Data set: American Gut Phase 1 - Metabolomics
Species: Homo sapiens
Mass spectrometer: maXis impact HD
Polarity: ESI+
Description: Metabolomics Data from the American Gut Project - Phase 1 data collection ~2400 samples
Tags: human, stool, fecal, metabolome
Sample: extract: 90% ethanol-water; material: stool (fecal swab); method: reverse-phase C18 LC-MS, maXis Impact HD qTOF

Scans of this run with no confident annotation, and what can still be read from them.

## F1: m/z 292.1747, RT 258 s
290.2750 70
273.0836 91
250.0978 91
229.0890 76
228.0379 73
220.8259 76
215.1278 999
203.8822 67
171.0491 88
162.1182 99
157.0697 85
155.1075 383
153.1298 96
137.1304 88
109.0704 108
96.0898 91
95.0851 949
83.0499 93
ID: Ion C13H26NO6+, likely [M+NH4]+ of C13H22O6; structure open. This ion alone may not settle the call. (p = 0.85)

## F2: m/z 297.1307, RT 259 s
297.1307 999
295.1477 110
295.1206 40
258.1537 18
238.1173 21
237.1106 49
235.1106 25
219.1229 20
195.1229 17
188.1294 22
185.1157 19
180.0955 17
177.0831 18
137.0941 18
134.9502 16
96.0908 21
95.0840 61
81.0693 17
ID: Losses from the precursor: C2H4O2 to 237.1106. Fragments: 237.1106 C11H18NaO4+, 219.1229 C10H19O5+, 185.1157 C8H18NaO3+. Tentative composition C13H22NaO6+.

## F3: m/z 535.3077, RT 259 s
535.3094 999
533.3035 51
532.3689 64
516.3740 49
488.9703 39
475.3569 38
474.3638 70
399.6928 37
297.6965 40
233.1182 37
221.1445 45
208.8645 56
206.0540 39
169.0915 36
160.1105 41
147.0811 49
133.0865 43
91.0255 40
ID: Tentative composition C24H48NaO11+. This ion alone may not settle the call.

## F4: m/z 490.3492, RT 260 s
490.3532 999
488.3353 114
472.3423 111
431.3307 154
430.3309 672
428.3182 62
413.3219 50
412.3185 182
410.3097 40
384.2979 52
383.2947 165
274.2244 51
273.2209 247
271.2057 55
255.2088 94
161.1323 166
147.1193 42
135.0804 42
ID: By mass alone: 161.1323 C12H17+, 135.0804 C9H11O+.

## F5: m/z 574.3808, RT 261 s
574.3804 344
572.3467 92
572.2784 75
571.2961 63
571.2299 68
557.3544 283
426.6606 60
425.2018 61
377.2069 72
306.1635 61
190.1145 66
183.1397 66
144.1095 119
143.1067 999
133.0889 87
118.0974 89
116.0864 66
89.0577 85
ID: Losses from the precursor: NH3 to 557.3544. Composition C26H56NO12+; not identified further. A better scan would help confirm this. (p = 0.94)

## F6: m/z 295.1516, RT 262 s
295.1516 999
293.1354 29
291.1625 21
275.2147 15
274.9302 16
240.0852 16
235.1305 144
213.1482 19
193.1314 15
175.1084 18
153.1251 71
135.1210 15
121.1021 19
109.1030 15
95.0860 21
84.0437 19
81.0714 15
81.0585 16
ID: Losses from the precursor: C2H4O2 to 235.1305. Assigned ions: 235.1305 C12H20NaO3+, 153.1251 C8H18NaO+. Ion C14H24NaO5+, likely [M+Na]+ of C14H24O5; structure open. (p = 0.75).
Possible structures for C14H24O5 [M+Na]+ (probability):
  CC(=O)OC1CC(C(C)(C)O)C(OC(C)=O)CC1C (0.06)
  CC(=O)OCC(C)(OC(C)=O)C1CCC(CO)CC1 (in silico) (0.05)
  CC(=O)OC(C=C(C)C)C(C)(C)C(CO)OC(C)=O (in silico) (0.03)
  not listed (0.86)

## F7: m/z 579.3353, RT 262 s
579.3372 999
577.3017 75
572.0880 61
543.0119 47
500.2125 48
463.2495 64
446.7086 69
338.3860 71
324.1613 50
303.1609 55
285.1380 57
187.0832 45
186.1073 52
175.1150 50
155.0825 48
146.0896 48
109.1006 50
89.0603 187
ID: Composition C26H52NaO12+; not identified further. This ion alone may not settle the call.

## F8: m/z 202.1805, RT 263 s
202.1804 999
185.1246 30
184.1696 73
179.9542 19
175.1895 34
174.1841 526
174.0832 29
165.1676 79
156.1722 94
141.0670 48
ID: Losses from the precursor: H2O to 184.1696. Composition C11H24NO2+; not identified further. A better scan would help confirm this.
